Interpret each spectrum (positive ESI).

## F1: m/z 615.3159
313.153(1000) | 202.085(472) | 325.153(350) | 315.168(245) | 615.313(208) [C33H44N4NaO6+ (precursor)] | 314.156(139) | 326.156(122) | 181.086(76) | 327.169(73) | 123.042(71) | 146.057(69) | 367.166(62) | 197.078(62) | 195.101(61) | 179.106(60) | 209.077(56) | 203.088(54) | 180.103(53) [C10H14NO2+] | 613.318(45) | 255.121(44) | 211.094(41) | 137.059(40)
-> Tentatively Urobilinogen, CCC1=C(C)C(Cc2[nH]c(Cc3[nH]c(CC4NC(=O)C(C)=C4CC)c(C)c3CCC(=O)O)c(CCC(=O)O)c2C)NC1=O (C33H44N4O6, [M+Na]+). Likely class: Tetrapyrroles and derivatives. (p = 0.54). RT 5.8 min.
Ranked candidates for C33H44N4O6 [M+Na]+: 0.54 Urobilinogen, CCC1=C(C)C(Cc2[nH]c(Cc3[nH]c(CC4NC(=O)C(C)=C4CC)c(C)c3CCC(=O)O)c(CCC(=O)O)c2C)NC1=O | 0.16 CCC1=C(C)C(Cc2[nH]c(Cc3[nH]c(CC4NC(=O)C(CC)=C4C)c(C)c3CCC(=O)O)c(CCC(=O)O)c2C)NC1=O | 0.30 something else

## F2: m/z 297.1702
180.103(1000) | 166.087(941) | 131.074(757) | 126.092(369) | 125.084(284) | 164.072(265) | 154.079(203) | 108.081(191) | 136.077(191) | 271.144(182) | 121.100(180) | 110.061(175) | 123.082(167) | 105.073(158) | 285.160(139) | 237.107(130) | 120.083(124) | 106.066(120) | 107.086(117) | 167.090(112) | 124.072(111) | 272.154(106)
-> By mass alone: 107.086 C8H11+. RT 5.9 min.

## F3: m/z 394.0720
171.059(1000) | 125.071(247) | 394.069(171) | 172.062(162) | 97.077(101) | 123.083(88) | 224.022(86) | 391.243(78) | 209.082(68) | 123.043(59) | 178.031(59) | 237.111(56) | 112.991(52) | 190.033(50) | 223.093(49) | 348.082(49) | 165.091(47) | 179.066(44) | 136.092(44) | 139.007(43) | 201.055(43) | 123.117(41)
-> Tentative formulas, best first: C16H16N3O7S+ (87% of fragment height). By mass alone: 97.077 C5H9N2+. RT 6.3 min.

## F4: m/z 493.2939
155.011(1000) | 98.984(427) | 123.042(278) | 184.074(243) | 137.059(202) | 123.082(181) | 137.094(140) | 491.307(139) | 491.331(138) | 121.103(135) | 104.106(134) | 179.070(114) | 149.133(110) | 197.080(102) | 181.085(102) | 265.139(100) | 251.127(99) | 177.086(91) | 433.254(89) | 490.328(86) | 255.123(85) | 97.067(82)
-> By mass alone: 149.133 C11H17+, 104.106 C5H14NO+, 97.067 C6H9O+. RT 7.1 min.

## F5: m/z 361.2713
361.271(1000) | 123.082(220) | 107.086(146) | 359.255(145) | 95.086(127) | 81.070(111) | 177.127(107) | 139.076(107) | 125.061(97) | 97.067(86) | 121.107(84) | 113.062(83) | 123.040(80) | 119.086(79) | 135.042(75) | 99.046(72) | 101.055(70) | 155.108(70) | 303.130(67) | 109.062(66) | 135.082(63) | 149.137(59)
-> Tentative formulas, best first: C18H37N2O5+ (82% of fragment height); C21H38NaO3+ (78% of fragment height). By mass alone: 99.046 C5H7O2+, 97.067 C6H9O+. RT 7.8 min.

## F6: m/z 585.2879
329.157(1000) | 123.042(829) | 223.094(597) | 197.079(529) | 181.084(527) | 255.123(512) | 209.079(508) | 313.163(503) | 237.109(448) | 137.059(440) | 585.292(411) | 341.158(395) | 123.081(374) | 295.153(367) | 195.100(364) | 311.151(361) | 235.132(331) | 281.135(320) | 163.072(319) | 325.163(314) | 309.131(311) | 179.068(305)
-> Tentative formulas, best first: C27H46NaO12+ (100% of fragment height). RT 9.7 min.

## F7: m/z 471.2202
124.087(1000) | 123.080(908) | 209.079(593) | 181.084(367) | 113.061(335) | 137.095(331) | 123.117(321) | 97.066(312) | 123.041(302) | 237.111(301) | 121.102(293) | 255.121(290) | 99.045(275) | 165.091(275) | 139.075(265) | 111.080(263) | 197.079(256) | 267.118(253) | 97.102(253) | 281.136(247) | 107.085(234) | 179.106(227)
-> By mass alone: 121.102 C9H13+, 97.102 C7H13+. RT 10.6 min.

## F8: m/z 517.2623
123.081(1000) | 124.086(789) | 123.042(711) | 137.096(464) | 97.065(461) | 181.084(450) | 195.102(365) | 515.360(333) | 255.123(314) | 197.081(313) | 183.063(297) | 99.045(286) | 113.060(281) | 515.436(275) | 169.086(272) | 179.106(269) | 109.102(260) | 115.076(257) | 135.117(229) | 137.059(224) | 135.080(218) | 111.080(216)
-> Tentative formulas, best first: C23H42NaO11+ (91% of fragment height). By mass alone: 109.102 C8H13+. RT 10.8 min.

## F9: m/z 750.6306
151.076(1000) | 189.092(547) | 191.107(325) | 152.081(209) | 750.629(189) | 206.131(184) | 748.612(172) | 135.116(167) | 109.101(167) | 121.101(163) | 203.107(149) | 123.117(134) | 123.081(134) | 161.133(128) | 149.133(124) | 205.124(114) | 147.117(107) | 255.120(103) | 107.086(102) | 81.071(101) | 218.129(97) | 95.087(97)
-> Tentative formulas, best first: C45H84NO7+ (95% of fragment height). By mass alone: 161.133 C12H17+, 147.117 C11H15+, 95.087 C7H11+, 81.071 C6H9+. RT 11.0 min.

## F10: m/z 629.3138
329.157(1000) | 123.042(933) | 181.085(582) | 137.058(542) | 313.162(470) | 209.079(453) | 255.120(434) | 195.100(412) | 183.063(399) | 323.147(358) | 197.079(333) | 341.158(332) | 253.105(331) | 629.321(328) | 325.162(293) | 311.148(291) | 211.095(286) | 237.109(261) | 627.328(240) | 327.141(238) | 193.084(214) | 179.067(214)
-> Tentative formulas, best first: C29H50NaO13+ (96% of fragment height). RT 13.0 min.

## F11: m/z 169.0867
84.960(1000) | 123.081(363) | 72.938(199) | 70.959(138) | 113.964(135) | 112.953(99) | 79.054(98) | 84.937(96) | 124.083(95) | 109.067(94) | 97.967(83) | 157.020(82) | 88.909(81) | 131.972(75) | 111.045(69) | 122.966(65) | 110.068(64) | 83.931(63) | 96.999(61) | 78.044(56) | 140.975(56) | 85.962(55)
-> Best ion formula, uncertain: C9H13O3+. This scan alone may not settle the call. Much of the strong signal is not assigned to this ion. RT 13.3 min.

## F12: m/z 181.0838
123.080(1000) | 97.970(344) | 91.054(139) [C7H7+] | 113.964(119) | 95.086(110) [C7H11+] | 128.939(97) | 118.943(94) | 105.072(88) [C8H9+] | 124.084(86) | 107.050(81) [C7H7O+] | 121.063(77) | 100.932(73) | 140.953(66) | 121.103(66) | 103.054(64) [C8H7+] | 67.055(63) [C5H7+] | 117.066(59) | 98.973(58) | 148.982(56) | 157.018(54)
-> Best ion formula, uncertain: C10H13O3+. (p = 0.70). RT 14.0 min.

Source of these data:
Organism listed for the study: Homo sapiens
Mass spectrometer: maXis
Sample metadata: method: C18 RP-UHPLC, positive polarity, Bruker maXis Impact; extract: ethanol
Project: CIAO C18-LC-MS/MS Positive Polarity
Accession: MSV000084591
